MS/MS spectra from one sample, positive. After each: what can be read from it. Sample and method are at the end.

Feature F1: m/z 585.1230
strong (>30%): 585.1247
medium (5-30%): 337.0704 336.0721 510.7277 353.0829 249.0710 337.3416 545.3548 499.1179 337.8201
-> Composition C26H26NaO14+; not identified further. This ion alone may not settle the call. Eluted at 3.8 min.

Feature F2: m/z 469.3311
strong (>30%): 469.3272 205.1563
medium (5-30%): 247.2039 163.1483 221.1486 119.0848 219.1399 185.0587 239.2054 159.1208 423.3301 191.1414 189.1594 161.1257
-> Composition C30H45O4+; not identified further. Eluted at 3.4 min.

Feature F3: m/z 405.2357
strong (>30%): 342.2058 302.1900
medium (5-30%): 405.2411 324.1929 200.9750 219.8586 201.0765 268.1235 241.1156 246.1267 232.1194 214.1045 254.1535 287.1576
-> Tentative composition C22H33N2O5+. This scan alone may not settle the call. Eluted at 4.7 min.
Assigned peaks: 201.0765 C9H13O5+ | 254.1535 C17H20NO+ (loss of C5H13NO4) | 324.1929 C18H28O5+• | 342.2058 C21H28NO3+ (loss of CH5NO2) | 405.2411 precursor

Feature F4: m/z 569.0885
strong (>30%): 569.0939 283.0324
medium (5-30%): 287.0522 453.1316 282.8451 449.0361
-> Tentative formulas, best first: C14H27N4O16P2+ (score 0.48, explains 84%); C23H25N2O11S2+ (score 0.09, explains 84%). Eluted at 3.7 min.

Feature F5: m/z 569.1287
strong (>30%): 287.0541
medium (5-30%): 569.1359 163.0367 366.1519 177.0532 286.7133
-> Tentative composition C28H25O13+. Eluted at 3.4 min.
Assigned peaks: 177.0532 C10H9O3+ | 287.0541 C15H11O6+
Chance of each structure for C28H24O13 [M+H]+: O=C(OCC1OC(Oc2cc3c(O)cc(=O)cc-3oc2-c2ccc(O)c(O)c2)C(O)C(O)C1O)c1ccccc1O, p=0.31 | Neobignonoside, O=C(OCC1OC(Oc2cc(O)c3c(=O)cc(-c4ccc(O)c(O)c4)oc3c2)C(O)C(O)C1O)c1ccc(O)cc1, p=0.09 | not listed, p=0.60

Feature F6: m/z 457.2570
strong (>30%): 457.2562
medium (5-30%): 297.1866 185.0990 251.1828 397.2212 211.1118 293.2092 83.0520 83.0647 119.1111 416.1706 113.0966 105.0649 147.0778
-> Small ions: 113.0966 C7H13O+, 105.0649 C3H9N2O2+. Eluted at 5.3 min.

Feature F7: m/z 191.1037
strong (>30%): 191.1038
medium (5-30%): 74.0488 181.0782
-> Tentative composition C10H16NaO2+. This scan alone may not settle the call. Eluted at 4.4 min.

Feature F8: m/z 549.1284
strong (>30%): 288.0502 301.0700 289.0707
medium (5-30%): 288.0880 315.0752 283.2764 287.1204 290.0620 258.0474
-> Tentative formulas, best first: C22H31O12P2+ (score 0.28, explains 91%). Eluted at 3.9 min.

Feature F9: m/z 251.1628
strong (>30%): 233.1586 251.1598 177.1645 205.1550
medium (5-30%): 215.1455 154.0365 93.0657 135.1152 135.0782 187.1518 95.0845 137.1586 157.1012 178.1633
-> No confident match or formula. Eluted at 5.1 min.

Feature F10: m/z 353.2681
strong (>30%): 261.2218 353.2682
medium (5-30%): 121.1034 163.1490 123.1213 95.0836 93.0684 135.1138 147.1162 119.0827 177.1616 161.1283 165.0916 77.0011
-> Tentatively the lipid MG 18:3 (C21H36O4, [M+H]+). Eluted at 5.2 min.
Assigned peaks: 147.1162 C11H15+ | 163.1490 C12H19+ (loss of C9H18O4) | 165.0916 C10H13O2+ (loss of C11H24O2) | 261.2218 C18H29O+ (loss of C3H8O3) | 353.2682 precursor

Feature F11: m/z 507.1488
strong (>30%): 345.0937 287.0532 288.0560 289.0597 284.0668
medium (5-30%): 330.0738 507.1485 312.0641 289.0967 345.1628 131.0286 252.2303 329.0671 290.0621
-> Ion C24H27O12+, likely [M+H]+ of C24H26O12; structure open. Eluted at 3.5 min.

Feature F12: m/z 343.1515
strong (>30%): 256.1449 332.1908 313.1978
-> Tentative composition C18H24NaO5+. Eluted at 5.3 min.

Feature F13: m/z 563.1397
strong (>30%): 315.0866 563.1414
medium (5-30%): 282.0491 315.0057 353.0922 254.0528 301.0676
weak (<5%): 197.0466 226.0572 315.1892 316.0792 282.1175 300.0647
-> Tentative composition C26H27O14+. Eluted at 3.7 min.
Assigned peaks: 315.0866 C17H15O6+ | 563.1414 precursor

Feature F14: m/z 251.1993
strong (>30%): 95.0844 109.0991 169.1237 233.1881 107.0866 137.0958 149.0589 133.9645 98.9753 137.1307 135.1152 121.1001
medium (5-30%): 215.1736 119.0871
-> Mass differences fit H2O to 233.1881. Eluted at 4.4 min.

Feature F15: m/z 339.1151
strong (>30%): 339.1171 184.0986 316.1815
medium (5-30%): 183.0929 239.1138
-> [M+H]+ of C19H18N2O2S; best candidate, uncertain: N-(4-anilinophenyl)-4-methylbenzenesulfonamide, Cc1ccc(S(=O)(=O)Nc2ccc(Nc3ccccc3)cc2)cc1. Eluted at 5.4 min.

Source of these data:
Organism: Rosmarinus officinalis
Mass spectrometer: Maxis II qTOF
Sample: material: leaf; method: Maxis II qTOF; setting: plant zone 6
Project: Rosmarinus officinalis - Rosemary plant - 3D molecular cartography
Tags: Rosmary, 3d molecular cartography
